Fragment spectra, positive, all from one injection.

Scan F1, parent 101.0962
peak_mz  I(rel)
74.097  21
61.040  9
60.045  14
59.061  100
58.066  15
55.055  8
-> Best ion formula, uncertain: C6H13O+. This scan alone may not settle the call. Much of the strong signal is not assigned to this ion. Retention 10.7 min.

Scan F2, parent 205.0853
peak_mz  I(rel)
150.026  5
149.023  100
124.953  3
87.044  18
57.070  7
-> Precursor loses C4H8 to 149.023. Fragments: 149.023 C8H5O3+, 87.044 C4H7O2+, 57.070 C4H9+. [M+H-H2O]+ of C12H14O4; best candidate, uncertain: Monobutyl phthalate, CCCCOC(=O)c1ccccc1C(=O)O. Estimated probability 0.66. Retention 10.7 min.
Candidates for C12H14O4 [M+H-H2O]+, with the chance of each: Monobutyl phthalate, CCCCOC(=O)c1ccccc1C(=O)O, p=66%; other, p=34%

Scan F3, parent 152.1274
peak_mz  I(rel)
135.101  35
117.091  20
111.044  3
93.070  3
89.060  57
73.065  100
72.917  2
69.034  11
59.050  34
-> Precursor loses NH3 to 135.101, H2O + NH3 to 117.091. Assigned ions: 135.101 C6H15O3+, 89.060 C4H9O2+, 73.065 C4H9O+. [M+NH4]+ of C6H14O3, probably 2-(2-Ethoxyethoxy)ethanol, CCOCCOCCO. Estimated probability 0.81. Retention 10.7 min.
Candidates for C6H14O3 [M+NH4]+, with the chance of each: 2-(2-Ethoxyethoxy)ethanol, CCOCCOCCO, p=81%; other, p=19%

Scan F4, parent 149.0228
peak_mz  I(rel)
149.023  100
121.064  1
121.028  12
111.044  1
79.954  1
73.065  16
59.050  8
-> Precursor loses CO to 121.028. Composition C8H5O3+; not identified further. Retention 10.8 min.

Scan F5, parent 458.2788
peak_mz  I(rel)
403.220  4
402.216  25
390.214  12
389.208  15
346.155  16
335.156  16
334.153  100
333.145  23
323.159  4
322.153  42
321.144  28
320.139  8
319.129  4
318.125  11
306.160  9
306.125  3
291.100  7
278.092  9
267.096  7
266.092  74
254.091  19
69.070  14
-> Precursor loses C4H8 to 402.216. Assigned ions: 402.216 C25H28N3O2+, 266.092 C15H12N3O2+. Likely formula C29H35N3O2 ([M+H]+, ion C29H36N3O2+). Estimated probability 0.99. Retention 10.8 min.
Candidates for C29H35N3O2 [M+H]+, with the chance of each: C=CC(C)(C)c1[nH]c2c(CC=C(C)C)cc(CC=C(C)C)cc2c1C=c1nc(O)c(=C)[nH]c1=O, p=9%; C=CC(C)(C)c1[nH]c2ccc(CC=C(C)C)c(CC=C(C)C)c2c1C=c1nc(O)c(=C)[nH]c1=O, p=3%; other, p=88%

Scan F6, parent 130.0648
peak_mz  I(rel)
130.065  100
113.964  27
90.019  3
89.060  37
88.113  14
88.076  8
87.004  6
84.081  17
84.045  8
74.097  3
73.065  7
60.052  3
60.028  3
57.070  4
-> By mass alone: 73.065 C4H9O+, 57.070 C4H9+. Retention 10.8 min.

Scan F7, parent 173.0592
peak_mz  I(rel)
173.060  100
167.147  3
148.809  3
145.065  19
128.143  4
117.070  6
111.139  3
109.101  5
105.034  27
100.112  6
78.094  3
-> Precursor loses CO to 145.065. Likely Menadione, CC1=CC(=O)c2ccccc2C1=O or a close isomer (C11H8O2, [M+H]+). Estimated probability 0.86. Retention 10.8 min.
Candidates for C11H8O2 [M+H]+, with the chance of each: Menadione, CC1=CC(=O)c2ccccc2C1=O, p=44%; other, p=56%

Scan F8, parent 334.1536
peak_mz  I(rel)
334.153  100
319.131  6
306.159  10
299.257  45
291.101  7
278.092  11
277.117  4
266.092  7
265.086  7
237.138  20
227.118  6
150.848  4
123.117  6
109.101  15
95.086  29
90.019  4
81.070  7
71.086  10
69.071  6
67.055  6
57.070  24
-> Precursor loses CO to 306.159, C4H8 to 278.092, C5H8 to 266.092. By mass alone: 123.117 C9H15+, 109.101 C8H13+, 95.086 C7H11+, 81.070 C6H9+, 71.086 C5H11+, 69.071 C5H9+, 67.055 C5H7+, 57.070 C4H9+. Retention 10.8 min.

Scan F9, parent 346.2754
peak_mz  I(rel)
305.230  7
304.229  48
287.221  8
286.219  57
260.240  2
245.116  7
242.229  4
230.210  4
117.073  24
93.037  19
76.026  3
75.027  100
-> Precursor loses C3H6 to 304.229. Candidate ion formulas, none certain: C19H40NO2S+, score 0.10. Retention 10.8 min.

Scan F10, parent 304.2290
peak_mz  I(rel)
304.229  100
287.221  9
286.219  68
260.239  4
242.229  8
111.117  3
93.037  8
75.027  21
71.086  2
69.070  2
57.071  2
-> Precursor loses H2O to 286.219. Candidate ion formulas, none certain: C16H34NO2S+, score 0.50. If right, neutral C16H33NO2S, [M+H]+. Under C16H34NO2S+: fragment formulas: 286.219 C16H32NOS+, 260.239 C15H34NS+, 111.117 C8H15+, 93.037 C3H9OS+, 75.027 C3H7S+. Retention 10.8 min.

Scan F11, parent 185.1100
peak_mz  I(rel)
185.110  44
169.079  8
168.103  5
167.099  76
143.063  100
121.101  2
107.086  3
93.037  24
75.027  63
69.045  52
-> Precursor loses H2O to 167.099, C3H6 to 143.063. By mass alone: 69.045 C3H5N2+. Retention 10.8 min.

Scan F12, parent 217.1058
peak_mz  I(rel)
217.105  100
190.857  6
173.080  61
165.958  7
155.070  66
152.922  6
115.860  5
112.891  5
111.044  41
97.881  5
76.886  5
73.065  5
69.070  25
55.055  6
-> Candidate ion formulas, none certain: C10H17O5+, score 0.72. If right, neutral C10H16O5, [M+H]+. Under C10H17O5+: peaks explained: 173.080 C8H13O4+, 155.070 C8H11O3+, 111.044 C6H7O2+. Retention 10.8 min.

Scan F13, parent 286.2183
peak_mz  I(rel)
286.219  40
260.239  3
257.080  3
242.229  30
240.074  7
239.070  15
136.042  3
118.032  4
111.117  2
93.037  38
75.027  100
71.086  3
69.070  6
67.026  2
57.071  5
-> Candidate ion formulas, none certain: C16H32NOS+, score 0.73. If right, neutral C16H31NOS, [M+H]+. Under C16H32NOS+: assigned ions: 93.037 C3H9OS+, 75.027 C3H7S+, 69.070 C5H9+, 57.071 C4H9+. Retention 10.9 min.

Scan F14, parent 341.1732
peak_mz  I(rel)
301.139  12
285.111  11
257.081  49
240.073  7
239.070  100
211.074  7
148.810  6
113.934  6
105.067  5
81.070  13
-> Precursor loses C4H8 to 285.111. Assigned ions: 257.081 C15H13O4+, 239.070 C15H11O3+. Best ion formula, uncertain: C21H25O4+. Estimated probability 0.89. Retention 10.9 min.
Candidates for C21H24O4 [M+H]+, with the chance of each: Cc1ccc(-c2ccc(C(=O)OC(C)C)cc2)c(C(=O)OC(C)C)c1, p=17%; hexyl 4-[2-(3,4-dihydroxyphenyl)ethenyl]benzoate, CCCCCCOC(=O)c1ccc(C=Cc2ccc(O)c(O)c2)cc1, p=6%; other, p=77%

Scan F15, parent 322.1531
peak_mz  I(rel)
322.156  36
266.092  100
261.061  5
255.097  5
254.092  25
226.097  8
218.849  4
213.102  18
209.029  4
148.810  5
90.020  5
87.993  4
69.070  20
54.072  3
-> Precursor loses C4H8 to 266.092, C5H8 to 254.092. Main product ions: 266.092 C15H12N3O2+, 254.092 C14H12N3O2+, 226.097 C13H12N3O+, 213.102 C13H13N2O+, 69.070 C5H9+. Likely formula C19H19N3O2 ([M+H]+, ion C19H20N3O2+). Estimated probability 0.81. Retention 10.9 min.
Candidates for C19H19N3O2 [M+H]+, with the chance of each: C=CC(C)(C)c1[nH]c2ccccc2c1C=c1nc(O)c(=C)[nH]c1=O, p=41%; CC(C)=CCc1cccc2c3c([nH]c12)-c1nc(O)cc(=O)n1CC3 (in silico), p=4%; other, p=55%

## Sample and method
Organisms in the study include: Bacteria, Fungi
Mass spectrometer: Q Exactive Plus
Setting: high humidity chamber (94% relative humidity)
Material: building material coupon swab
Project: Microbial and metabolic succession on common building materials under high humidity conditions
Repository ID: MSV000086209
